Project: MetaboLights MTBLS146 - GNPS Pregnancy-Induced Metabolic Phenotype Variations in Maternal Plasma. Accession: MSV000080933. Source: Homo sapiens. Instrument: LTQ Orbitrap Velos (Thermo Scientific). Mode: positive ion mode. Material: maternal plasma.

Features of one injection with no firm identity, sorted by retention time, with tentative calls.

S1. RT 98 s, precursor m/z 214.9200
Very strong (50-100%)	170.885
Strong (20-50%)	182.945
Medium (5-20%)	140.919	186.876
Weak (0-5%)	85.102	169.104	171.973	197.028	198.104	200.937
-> Likely inorganic or metal-containing ion.

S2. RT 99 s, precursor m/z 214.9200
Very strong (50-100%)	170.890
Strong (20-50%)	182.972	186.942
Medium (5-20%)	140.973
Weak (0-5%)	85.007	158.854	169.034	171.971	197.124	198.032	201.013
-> Likely inorganic or metal-containing ion. This scan alone may not settle the call.

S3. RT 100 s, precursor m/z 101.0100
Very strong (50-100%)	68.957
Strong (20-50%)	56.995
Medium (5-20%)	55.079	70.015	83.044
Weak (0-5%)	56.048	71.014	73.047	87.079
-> Likely inorganic or metal-containing ion. This scan alone may not settle the call.

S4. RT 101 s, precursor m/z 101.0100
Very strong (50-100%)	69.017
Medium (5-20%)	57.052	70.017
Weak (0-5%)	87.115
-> Likely inorganic or metal-containing ion. This scan alone may not settle the call.

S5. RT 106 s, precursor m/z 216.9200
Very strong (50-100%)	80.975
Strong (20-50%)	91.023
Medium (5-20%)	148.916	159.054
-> Likely inorganic or metal-containing ion. This scan alone may not settle the call.

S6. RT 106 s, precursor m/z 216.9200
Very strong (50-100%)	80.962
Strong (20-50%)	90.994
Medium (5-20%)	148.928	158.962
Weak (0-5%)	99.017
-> Likely inorganic or metal-containing ion. This scan alone may not settle the call.

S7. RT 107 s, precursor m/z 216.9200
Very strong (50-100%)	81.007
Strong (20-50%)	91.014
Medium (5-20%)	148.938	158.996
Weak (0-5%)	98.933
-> Likely inorganic or metal-containing ion. This scan alone may not settle the call.

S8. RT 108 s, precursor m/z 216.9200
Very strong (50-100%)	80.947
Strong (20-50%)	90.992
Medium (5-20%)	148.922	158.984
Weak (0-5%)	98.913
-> Likely inorganic or metal-containing ion.

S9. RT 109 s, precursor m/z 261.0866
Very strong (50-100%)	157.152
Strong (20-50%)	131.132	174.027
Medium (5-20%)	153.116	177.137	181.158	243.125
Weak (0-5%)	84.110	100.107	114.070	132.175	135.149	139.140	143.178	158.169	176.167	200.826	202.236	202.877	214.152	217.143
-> Composition C8H18N2NaO4S+; not identified further. This scan alone may not settle the call. Some main peaks are unassigned, so the spectrum may be mixed.

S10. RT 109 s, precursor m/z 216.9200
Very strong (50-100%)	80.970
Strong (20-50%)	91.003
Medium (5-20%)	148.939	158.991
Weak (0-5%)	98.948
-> Likely inorganic or metal-containing ion. This scan alone may not settle the call.

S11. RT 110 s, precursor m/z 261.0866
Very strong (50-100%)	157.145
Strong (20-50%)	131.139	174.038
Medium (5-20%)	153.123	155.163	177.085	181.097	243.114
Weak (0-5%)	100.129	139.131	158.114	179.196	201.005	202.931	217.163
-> Composition C8H18N2NaO4S+; not identified further. This scan alone may not settle the call. Some main peaks are unassigned, so the spectrum may be mixed.

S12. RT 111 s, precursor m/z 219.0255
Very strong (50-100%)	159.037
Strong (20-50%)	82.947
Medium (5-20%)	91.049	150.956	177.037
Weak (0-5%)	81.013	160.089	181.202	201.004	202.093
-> Likely inorganic or metal-containing ion. This scan alone may not settle the call.

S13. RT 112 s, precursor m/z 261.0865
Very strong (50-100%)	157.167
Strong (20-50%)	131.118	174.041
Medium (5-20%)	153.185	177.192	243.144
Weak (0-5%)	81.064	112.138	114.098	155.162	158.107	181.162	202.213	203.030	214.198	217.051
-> Composition C8H18N2NaO4S+; not identified further. This scan alone may not settle the call. Some main peaks are unassigned, so the spectrum may be mixed.

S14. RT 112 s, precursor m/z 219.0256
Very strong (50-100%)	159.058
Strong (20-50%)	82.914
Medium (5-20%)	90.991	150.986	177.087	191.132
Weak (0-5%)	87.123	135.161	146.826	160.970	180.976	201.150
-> Likely inorganic or metal-containing ion. This scan alone may not settle the call.

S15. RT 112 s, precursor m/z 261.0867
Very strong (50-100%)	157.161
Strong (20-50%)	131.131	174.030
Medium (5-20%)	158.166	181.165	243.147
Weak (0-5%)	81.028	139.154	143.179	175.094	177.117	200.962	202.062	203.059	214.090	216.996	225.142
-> Composition C8H18N2NaO4S+; not identified further. This scan alone may not settle the call. Some main peaks are unassigned, so the spectrum may be mixed.

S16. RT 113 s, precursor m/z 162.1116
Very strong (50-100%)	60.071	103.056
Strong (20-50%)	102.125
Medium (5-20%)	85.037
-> Best ion formula, uncertain: C7H16NO3+. This scan alone may not settle the call. Some main peaks are unassigned, so the spectrum may be mixed.

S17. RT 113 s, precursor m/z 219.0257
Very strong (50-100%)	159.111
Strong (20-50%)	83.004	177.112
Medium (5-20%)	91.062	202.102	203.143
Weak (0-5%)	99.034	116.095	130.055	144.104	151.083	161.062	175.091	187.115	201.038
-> Likely inorganic or metal-containing ion. This scan alone may not settle the call.

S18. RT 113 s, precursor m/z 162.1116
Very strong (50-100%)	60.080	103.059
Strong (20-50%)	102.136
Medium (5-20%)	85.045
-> Composition C7H16NO3+; not identified further. This scan alone may not settle the call. Some main peaks are unassigned, so the spectrum may be mixed.

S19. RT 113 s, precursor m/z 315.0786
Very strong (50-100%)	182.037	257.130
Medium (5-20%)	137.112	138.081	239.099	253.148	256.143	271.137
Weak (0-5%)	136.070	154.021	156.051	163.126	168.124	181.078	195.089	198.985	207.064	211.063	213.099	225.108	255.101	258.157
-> Best ion formula, uncertain: C10H16N2NaO8+. This scan alone may not settle the call. Some main peaks are unassigned, so the spectrum may be mixed.
